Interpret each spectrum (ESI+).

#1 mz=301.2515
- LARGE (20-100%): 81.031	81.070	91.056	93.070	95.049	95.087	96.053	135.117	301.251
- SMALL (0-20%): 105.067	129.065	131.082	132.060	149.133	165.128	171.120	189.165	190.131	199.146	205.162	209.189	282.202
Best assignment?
Ion formula probably C21H33O+. It comes off at 5.6 min.

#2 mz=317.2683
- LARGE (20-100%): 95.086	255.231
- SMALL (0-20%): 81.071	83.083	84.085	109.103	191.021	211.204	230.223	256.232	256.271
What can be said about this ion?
Ion formula probably C18H37O4+. This ion alone may not settle the call. It comes off at 5.6 min.
Peak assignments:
- 255.231 C16H31O2+ loss of C2H6O2
- 211.204 C14H27O+
- 95.086 C7H11+

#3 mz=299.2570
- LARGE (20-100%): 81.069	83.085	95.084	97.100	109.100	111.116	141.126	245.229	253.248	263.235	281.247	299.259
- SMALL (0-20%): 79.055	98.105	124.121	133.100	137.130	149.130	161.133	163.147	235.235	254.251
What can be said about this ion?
Losses from the precursor: 2 H2O to 263.235, CH2O2 to 253.248. Low-mass fragments fit 111.116 C8H15+, 109.100 C8H13+, 97.100 C7H13+, 83.085 C6H11+, 81.069 C6H9+. It comes off at 5.2 min.

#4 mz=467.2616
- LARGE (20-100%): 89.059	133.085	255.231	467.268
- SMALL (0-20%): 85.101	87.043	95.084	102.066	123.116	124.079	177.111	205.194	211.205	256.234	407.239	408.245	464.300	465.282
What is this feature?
C23H40NaO8+; most likely C23H40O8 as [M+Na]+. No structure assigned. This scan alone may not settle the call. It comes off at 4.9 min.
Peak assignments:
- 255.231 C16H31O2+
- 177.111 C8H17O4+
- 133.085 C6H13O3+
- 89.059 C4H9O2+

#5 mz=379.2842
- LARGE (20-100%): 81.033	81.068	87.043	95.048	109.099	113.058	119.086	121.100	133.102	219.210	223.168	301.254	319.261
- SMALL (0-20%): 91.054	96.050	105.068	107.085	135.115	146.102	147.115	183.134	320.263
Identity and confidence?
C23H39O4+; most likely C23H38O4 as [M+H]+. No structure assigned. It comes off at 5.7 min.
Peak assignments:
- 319.261 C21H35O2+ loss of C2H4O2
- 223.168 C14H23O2+
- 219.210 C16H27+
- 147.115 C11H15+
- 135.115 C10H15+
- 121.100 C9H13+
- 113.058 C6H9O2+
- 107.085 C8H11+
- 95.048 C6H7O+
- 91.054 C7H7+
- 87.043 C4H7O2+
- 81.068 C6H9+
- 81.033 C5H5O+
Structure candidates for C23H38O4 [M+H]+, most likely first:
- Persenone A, CCCCCC=CCC=CCCCCCC=CC(=O)CC(O)COC(C)=O 51%
- other 49%

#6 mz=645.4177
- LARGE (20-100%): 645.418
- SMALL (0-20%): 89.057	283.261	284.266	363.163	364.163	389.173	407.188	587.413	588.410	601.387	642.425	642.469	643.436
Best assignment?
[M+Na]+ of C32H62O11; probably CCCCCCCCCCCCCCCC(=O)OCCOCCOCCOCCOCCOCCOCCOCC(=O)O or a near isomer. Class: Carboxylic acids and derivatives. It comes off at 5.8 min.
Peak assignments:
- 645.418 C32H62NaO11+ (precursor)
- 587.413 C32H59O9+ loss of H3NaO2
- 389.173 C16H30NaO9+
- 363.163 C16H27O9+
- 283.261 C18H35O2+
Structure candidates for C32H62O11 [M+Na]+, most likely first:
- CCCCCCCCCCCCCCCC(=O)OCCOCCOCCOCCOCCOCCOCCOCC(=O)O 74%
- other 26%

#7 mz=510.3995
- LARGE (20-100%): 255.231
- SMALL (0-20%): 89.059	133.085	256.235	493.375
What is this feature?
[M+NH4]+ of C26H52O8; a weak lead is CCCCCCCCCCCCCC(=O)OCCOCCOCCOCCOCCOCCO or something close to it. Class: Fatty Acyls. It comes off at 5.2 min.
Peak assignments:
- 255.231 C16H31O2+
Structure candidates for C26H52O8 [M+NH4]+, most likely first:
- CCCCCCCCCCCCCC(=O)OCCOCCOCCOCCOCCOCCO 60%
- other 40%

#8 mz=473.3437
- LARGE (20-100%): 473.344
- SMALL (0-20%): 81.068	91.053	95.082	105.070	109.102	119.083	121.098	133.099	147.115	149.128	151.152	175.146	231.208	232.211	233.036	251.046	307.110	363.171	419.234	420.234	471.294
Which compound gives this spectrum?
Ion formula probably C24H50NaO7+. This ion alone may not settle the call. It comes off at 4.8 min.

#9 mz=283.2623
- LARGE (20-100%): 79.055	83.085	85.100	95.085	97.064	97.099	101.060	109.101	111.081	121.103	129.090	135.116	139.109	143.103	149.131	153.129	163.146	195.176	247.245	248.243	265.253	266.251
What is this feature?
The ion is C18H35O2+. This scan alone may not settle the call. It comes off at 5.1 min.

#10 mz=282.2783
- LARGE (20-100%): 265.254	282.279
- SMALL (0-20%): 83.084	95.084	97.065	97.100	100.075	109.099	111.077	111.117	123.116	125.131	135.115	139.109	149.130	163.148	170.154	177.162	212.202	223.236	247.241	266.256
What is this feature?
The ion is C18H36NO+. Class: Fatty Acyls. It comes off at 6.0 min.
Peak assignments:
- 282.279 C18H36NO+ (precursor)
- 247.241 C18H31+ loss of H2O + NH3
- 170.154 C10H20NO+
- 135.115 C10H15+
- 125.131 C9H17+
- 123.116 C9H15+
- 109.099 C8H13+
- 100.075 C5H10NO+
- 97.100 C7H13+
- 97.065 C6H9O+
- 95.084 C7H11+
- 83.084 C6H11+

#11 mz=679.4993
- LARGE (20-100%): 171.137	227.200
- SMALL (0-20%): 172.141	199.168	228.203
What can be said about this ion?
[M+H]+ of C36H70O11; probably CCCCCCCCCCCC(=O)OCCOCCOCCOCCOCCOCCOCCOCCOC(=O)CCCCCCC or a near isomer. It comes off at 6.5 min.
Peak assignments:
- 227.200 C14H27O2+
- 199.168 C12H23O2+
- 171.137 C10H19O2+
Structure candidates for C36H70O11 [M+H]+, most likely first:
- CCCCCCCCCCCC(=O)OCCOCCOCCOCCOCCOCCOCCOCCOC(=O)CCCCCCC 74%
- other 26%

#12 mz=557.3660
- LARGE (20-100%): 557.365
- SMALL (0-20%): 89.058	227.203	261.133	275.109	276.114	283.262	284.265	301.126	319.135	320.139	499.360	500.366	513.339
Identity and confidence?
[M+Na]+ of C28H54O9; probably CCCCCCCCCCCCCCCC(=O)OCCOCCOCCOCCOCCOCC(=O)O or a near isomer. Class: Carboxylic acids and derivatives. It comes off at 5.9 min.
Peak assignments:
- 557.365 C28H54NaO9+ (precursor)
- 499.360 C28H51O7+ loss of H3NaO2
- 301.126 C14H21O7+
- 283.262 C18H35O2+
- 261.133 C12H21O6+
- 89.058 C4H9O2+
Structure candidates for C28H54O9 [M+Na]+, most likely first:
- CCCCCCCCCCCCCCCC(=O)OCCOCCOCCOCCOCCOCC(=O)O 74%
- other 26%

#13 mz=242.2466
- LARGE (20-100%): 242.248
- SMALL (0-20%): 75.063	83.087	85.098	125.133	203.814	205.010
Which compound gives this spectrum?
The ion is C15H32NO+. This scan alone may not settle the call. It comes off at 5.6 min.

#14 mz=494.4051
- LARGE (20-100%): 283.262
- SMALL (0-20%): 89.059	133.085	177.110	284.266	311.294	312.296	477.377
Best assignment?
The ion is C26H56NO7+. Much of the strong signal is not assigned to this ion. It comes off at 6.0 min.

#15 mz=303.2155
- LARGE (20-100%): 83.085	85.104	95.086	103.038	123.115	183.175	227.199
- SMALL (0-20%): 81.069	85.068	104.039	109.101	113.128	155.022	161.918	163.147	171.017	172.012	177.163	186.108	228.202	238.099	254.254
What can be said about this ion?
The ion is C16H31O5+. This scan alone may not settle the call. It comes off at 4.8 min.
Peak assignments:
- 227.199 C14H27O2+ loss of C2H4O3
- 177.163 C13H21+
- 163.147 C12H19+
- 123.115 C9H15+
- 109.101 C8H13+
- 103.038 C4H7O3+
- 95.086 C7H11+
- 83.085 C6H11+
- 81.069 C6H9+

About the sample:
Source: Homo sapiens
Acquired on: maXis
Method: RP C18 LC-MS/MS positive, maXis qTOF
Material: feces (swab extract)
Extract: 90% ethanol
Dataset: AMG 500 antibiotics 09222016
Repository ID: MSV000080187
